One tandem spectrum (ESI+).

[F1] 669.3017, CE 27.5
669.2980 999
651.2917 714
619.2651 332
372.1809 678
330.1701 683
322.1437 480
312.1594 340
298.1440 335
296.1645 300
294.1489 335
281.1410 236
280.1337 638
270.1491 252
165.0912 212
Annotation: Precursor loses H2O to 651.2917. Formula candidates: C35H45N2O11+ (100% of fragment height). If right, neutral C35H44N2O11, [M+H]+.

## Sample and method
Study organism: Erythrina variegata
MS platform: Q Exactive
Title: Reference metabolome of Erythrina variegata, several tissues, redundant spectra removed
